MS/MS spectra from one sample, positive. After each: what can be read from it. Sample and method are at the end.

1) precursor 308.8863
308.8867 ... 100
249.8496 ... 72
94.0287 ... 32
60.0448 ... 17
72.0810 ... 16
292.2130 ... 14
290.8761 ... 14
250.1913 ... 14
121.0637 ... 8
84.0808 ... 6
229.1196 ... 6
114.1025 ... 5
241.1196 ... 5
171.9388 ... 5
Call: Ion C7H7Br2N2O2+, likely [M+H]+ of C7H6Br2N2O2; structure open. It comes off at 185 s.
Peaks:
- 60.0448: C2H6NO+
- 94.0287: C5H4NO+
- 171.9388: C5H3BrNO+ (C2H4BrNO lost)
- 249.8496: C5H2Br2NO+ (C2H5NO lost)
- 290.8761: C7H5Br2N2O+ (H2O lost)
- 308.8867: precursor

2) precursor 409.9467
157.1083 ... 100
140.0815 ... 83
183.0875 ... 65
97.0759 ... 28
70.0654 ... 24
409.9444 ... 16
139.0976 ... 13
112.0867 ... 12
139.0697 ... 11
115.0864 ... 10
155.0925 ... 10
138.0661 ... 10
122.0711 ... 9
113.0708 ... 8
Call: Low-mass fragments fit 157.1083 C6H13N4O+, 155.0925 C6H11N4O+, 140.0815 C6H10N3O+, 139.0976 C6H11N4+, 138.0661 C6H8N3O+, 122.0711 C6H8N3+, 115.0864 C5H11N2O+, 113.0708 C5H9N2O+, 112.0867 C5H10N3+, 97.0759 C5H9N2+, 70.0654 C4H8N+. Commonly read as 70.0654 (proline immonium), though other structures fit. It comes off at 179 s.

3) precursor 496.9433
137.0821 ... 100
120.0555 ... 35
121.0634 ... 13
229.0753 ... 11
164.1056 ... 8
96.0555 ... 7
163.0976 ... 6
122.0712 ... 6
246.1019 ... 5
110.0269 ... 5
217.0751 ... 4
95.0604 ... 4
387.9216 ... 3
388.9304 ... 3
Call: Low-mass fragments fit 163.0976 C8H11N4+, 137.0821 C6H9N4+, 122.0712 C6H8N3+, 120.0555 C6H6N3+, 96.0555 C4H6N3+. It comes off at 185 s.

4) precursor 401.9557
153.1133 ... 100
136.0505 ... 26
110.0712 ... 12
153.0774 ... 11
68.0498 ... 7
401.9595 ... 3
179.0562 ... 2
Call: Best ion formula, uncertain: C12H14Br2N5O+. It comes off at 192 s.
Peaks:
- 68.0498: C4H6N+
- 110.0712: C5H8N3+
- 136.0505: C6H6N3O+
- 153.0774: C6H9N4O+
- 153.1133: C7H13N4+
- 401.9595: precursor
Candidates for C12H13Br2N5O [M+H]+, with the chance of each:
- Cn1c(C=CCNC(=O)c2cc(Br)c(Br)[nH]2)cnc1N, p=0.46
- none of these, p=0.54

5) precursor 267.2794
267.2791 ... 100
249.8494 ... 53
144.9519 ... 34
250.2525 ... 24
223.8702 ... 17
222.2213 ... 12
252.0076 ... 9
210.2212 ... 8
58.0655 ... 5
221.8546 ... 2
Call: Ion C17H35N2+, likely [M+H]+ of C17H34N2; structure open. It comes off at 180 s.

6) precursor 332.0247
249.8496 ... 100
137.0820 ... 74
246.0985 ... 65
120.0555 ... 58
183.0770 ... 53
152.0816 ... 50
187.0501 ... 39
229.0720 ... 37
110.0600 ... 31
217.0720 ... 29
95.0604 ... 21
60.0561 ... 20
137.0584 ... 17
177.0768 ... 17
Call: Low-mass fragments fit 120.0555 C6H6N3+, 110.0600 C6H8NO+, 95.0604 C5H7N2+. It comes off at 190 s.

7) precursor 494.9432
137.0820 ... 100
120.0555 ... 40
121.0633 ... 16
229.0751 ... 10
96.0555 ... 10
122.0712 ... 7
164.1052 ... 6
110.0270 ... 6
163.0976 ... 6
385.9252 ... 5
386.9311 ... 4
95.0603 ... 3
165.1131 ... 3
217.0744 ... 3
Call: Low-mass fragments fit 163.0976 C8H11N4+, 137.0820 C6H9N4+, 122.0712 C6H8N3+, 120.0555 C6H6N3+, 96.0555 C4H6N3+. It comes off at 187 s.

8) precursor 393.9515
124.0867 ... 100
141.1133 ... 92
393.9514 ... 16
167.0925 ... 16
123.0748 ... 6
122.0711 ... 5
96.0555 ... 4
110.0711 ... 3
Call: Low-mass fragments fit 167.0925 C7H11N4O+, 141.1133 C6H13N4+, 124.0867 C6H10N3+, 122.0711 C6H8N3+. It comes off at 182 s.

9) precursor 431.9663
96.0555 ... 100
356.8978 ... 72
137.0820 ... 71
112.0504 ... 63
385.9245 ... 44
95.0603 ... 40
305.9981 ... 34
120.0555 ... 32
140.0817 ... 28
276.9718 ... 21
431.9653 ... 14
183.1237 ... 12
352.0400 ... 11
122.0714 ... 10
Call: Precursor loses C2H6O to 385.9245. Low-mass fragments fit 140.0817 C6H10N3O+, 137.0820 C6H9N4+, 122.0714 C6H8N3+, 120.0555 C6H6N3+, 112.0504 C4H6N3O+, 96.0555 C4H6N3+, 95.0603 C5H7N2+. It comes off at 187 s.

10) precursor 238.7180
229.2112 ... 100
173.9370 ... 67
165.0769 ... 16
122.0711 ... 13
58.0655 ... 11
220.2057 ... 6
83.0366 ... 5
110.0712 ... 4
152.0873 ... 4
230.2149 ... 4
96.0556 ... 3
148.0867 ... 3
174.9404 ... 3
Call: No annotation. It comes off at 179 s.

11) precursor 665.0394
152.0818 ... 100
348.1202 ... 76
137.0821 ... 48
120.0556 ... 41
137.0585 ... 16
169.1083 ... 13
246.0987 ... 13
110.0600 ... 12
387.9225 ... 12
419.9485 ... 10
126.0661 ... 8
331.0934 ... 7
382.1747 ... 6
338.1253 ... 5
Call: Low-mass fragments fit 169.1083 C7H13N4O+, 152.0818 C7H10N3O+, 137.0821 C6H9N4+, 126.0661 C5H8N3O+, 120.0556 C6H6N3+, 110.0600 C6H8NO+. It comes off at 191 s.

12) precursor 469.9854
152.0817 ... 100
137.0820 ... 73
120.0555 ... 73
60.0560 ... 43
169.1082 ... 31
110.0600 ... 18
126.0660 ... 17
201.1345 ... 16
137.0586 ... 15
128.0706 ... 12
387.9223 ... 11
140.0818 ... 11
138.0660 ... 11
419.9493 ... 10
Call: Low-mass fragments fit 169.1082 C7H13N4O+, 152.0817 C7H10N3O+, 140.0818 C6H10N3O+, 138.0660 C6H8N3O+, 137.0820 C6H9N4+, 128.0706 C6H10NO2+, 126.0660 C5H8N3O+, 120.0555 C6H6N3+, 110.0600 C6H8NO+. It comes off at 181 s.

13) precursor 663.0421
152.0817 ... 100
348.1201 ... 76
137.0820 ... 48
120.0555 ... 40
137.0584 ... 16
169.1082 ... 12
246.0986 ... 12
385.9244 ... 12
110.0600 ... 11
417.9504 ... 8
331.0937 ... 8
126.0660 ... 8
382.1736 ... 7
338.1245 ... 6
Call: Low-mass fragments fit 169.1082 C7H13N4O+, 152.0817 C7H10N3O+, 137.0820 C6H9N4+, 126.0660 C5H8N3O+, 120.0555 C6H6N3+, 110.0600 C6H8NO+. It comes off at 191 s.

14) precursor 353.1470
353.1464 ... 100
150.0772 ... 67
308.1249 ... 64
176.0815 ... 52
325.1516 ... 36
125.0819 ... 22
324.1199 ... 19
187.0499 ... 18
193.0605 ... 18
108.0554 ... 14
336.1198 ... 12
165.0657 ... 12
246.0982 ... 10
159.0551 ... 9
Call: Tentative formulas, best first: C16H17N8O2+ 0.19. Precursor loses NH3 to 336.1198, CO to 325.1516, CH3NO to 308.1249. Low-mass fragments fit 150.0772 C6H8N5+, 125.0819 C5H9N4+, 108.0554 C5H6N3+. It comes off at 180 s.

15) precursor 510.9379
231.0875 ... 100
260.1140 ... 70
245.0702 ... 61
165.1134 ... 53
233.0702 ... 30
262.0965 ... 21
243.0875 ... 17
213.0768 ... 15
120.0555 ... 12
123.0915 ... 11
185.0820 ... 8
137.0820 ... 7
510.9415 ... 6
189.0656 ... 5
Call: Low-mass fragments fit 165.1134 C8H13N4+, 137.0820 C6H9N4+, 123.0915 C7H11N2+, 120.0555 C6H6N3+. It comes off at 186 s.

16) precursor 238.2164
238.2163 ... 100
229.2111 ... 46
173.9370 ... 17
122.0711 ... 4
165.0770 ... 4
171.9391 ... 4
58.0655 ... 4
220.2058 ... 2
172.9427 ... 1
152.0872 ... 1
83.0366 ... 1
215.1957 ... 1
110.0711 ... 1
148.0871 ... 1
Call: Low-mass fragments fit 58.0655 C3H8N+. It comes off at 179 s.

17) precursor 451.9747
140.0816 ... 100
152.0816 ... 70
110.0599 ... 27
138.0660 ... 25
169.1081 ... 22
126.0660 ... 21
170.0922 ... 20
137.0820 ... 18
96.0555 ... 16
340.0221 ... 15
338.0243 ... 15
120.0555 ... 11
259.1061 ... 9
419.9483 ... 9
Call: Low-mass fragments fit 170.0922 C7H12N3O2+, 169.1081 C7H13N4O+, 152.0816 C7H10N3O+, 140.0816 C6H10N3O+, 138.0660 C6H8N3O+, 137.0820 C6H9N4+, 126.0660 C5H8N3O+, 120.0555 C6H6N3+, 110.0599 C6H8NO+, 96.0555 C4H6N3+. It comes off at 181 s.

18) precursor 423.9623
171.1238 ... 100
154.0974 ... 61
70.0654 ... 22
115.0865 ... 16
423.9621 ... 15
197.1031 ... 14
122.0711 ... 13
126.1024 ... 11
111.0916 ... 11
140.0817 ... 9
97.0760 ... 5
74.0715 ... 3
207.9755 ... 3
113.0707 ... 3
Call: Low-mass fragments fit 171.1238 C7H15N4O+, 154.0974 C7H12N3O+, 140.0817 C6H10N3O+, 126.1024 C6H12N3+, 122.0711 C6H8N3+, 115.0865 C5H11N2O+, 111.0916 C6H11N2+, 70.0654 C4H8N+. Commonly read as 70.0654 (proline immonium), though other structures fit. It comes off at 182 s.

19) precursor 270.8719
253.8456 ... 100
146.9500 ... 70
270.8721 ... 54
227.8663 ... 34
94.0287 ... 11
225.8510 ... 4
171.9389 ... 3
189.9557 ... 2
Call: Likely inorganic or metal-containing ion. It comes off at 189 s.

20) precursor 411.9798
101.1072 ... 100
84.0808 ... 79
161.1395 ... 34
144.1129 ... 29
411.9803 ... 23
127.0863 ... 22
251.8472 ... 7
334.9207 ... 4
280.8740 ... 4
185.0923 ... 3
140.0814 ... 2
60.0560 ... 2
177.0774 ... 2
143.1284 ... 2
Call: Low-mass fragments fit 161.1395 C6H17N4O+, 144.1129 C6H14N3O+, 127.0863 C6H11N2O+, 101.1072 C5H13N2+, 84.0808 C5H10N+. Commonly read as 84.0808 (lysine or pipecolate immonium), though other structures fit. It comes off at 178 s.

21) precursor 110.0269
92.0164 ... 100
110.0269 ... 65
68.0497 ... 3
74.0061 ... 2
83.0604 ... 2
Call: [M+H]+ of C2H7NO2S, probably Hypotaurine, NCCS(=O)O. It comes off at 178 s.
Peaks:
- 92.0164: C2H6NOS+ (H2O lost)
- 110.0269: precursor
Candidates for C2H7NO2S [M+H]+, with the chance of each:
- Hypotaurine, NCCS(=O)O, p=0.77
- none of these, p=0.23

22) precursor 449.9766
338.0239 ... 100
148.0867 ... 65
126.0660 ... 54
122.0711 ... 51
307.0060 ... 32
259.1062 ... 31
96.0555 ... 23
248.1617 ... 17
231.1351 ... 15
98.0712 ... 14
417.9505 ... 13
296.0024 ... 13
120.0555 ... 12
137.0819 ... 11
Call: Tentative formulas, best first: C19H15BrCl2N3O+ 0.31. Precursor loses CH4O to 417.9505. Low-mass fragments fit 148.0867 C8H10N3+, 137.0819 C6H9N4+, 126.0660 C5H8N3O+, 122.0711 C6H8N3+, 120.0555 C6H6N3+, 98.0712 C4H8N3+, 96.0555 C4H6N3+. It comes off at 178 s.

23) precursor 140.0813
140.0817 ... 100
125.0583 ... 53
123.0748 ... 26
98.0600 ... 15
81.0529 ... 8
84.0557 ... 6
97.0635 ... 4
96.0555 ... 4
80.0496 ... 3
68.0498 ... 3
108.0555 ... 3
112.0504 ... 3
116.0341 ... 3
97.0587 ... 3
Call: Low-mass fragments fit 112.0504 C4H6N3O+, 108.0555 C5H6N3+, 98.0600 C5H8NO+, 96.0555 C4H6N3+, 84.0557 C3H6N3+, 80.0496 C5H6N+, 68.0498 C4H6N+. It comes off at 184 s.

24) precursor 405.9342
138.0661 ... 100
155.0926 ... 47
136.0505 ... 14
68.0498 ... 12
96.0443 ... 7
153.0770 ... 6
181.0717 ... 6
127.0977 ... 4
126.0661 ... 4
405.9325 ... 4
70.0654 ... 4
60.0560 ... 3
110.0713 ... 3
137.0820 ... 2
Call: Low-mass fragments fit 155.0926 C6H11N4O+, 153.0770 C6H9N4O+, 138.0661 C6H8N3O+, 96.0443 C5H6NO+, 68.0498 C4H6N+. It comes off at 185 s.

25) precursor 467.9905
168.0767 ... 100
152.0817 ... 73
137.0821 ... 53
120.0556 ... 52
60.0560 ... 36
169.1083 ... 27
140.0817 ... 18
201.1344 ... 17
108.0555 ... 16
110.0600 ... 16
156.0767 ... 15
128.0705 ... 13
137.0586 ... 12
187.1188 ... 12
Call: Low-mass fragments fit 169.1083 C7H13N4O+, 168.0767 C7H10N3O2+, 156.0767 C6H10N3O2+, 152.0817 C7H10N3O+, 140.0817 C6H10N3O+, 137.0821 C6H9N4+, 128.0705 C6H10NO2+, 120.0556 C6H6N3+, 110.0600 C6H8NO+, 108.0555 C5H6N3+. It comes off at 191 s.

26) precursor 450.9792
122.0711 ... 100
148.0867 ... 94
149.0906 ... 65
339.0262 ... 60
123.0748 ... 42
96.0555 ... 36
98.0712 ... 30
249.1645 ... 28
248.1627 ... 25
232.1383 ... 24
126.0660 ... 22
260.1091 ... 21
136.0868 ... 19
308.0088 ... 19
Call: Low-mass fragments fit 148.0867 C8H10N3+, 136.0868 C7H10N3+, 126.0660 C5H8N3O+, 122.0711 C6H8N3+, 98.0712 C4H8N3+, 96.0555 C4H6N3+. It comes off at 179 s.

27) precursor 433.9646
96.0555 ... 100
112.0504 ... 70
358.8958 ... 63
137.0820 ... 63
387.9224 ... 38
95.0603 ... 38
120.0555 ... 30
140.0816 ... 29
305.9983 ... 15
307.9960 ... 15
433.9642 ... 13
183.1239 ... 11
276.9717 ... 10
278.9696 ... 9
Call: Precursor loses C2H6O to 387.9224. Low-mass fragments fit 140.0816 C6H10N3O+, 137.0820 C6H9N4+, 120.0555 C6H6N3+, 112.0504 C4H6N3O+, 96.0555 C4H6N3+, 95.0603 C5H7N2+. It comes off at 185 s.

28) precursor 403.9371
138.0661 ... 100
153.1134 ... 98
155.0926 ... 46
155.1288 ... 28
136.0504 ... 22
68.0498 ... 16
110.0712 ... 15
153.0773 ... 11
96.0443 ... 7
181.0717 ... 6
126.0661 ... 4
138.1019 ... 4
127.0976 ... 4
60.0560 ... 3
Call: Low-mass fragments fit 155.1288 C7H15N4+, 155.0926 C6H11N4O+, 153.1134 C7H13N4+, 153.0773 C6H9N4O+, 138.0661 C6H8N3O+, 110.0712 C5H8N3+, 96.0443 C5H6NO+, 68.0498 C4H6N+. Commonly read as 110.0712 (histidine immonium), though other structures fit. It comes off at 188 s.

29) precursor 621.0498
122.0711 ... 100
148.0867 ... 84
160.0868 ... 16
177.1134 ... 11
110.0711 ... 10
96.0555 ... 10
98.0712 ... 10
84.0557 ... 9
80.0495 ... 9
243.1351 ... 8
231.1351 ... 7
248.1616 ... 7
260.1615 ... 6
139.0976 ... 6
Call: Best ion formula, uncertain: C22H25Br2N10O2+. What was isolated is the M+2 isotope of that ion. It comes off at 180 s.

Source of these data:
Source given for the study: environmental samples
MS platform: Q Exactive
Preparation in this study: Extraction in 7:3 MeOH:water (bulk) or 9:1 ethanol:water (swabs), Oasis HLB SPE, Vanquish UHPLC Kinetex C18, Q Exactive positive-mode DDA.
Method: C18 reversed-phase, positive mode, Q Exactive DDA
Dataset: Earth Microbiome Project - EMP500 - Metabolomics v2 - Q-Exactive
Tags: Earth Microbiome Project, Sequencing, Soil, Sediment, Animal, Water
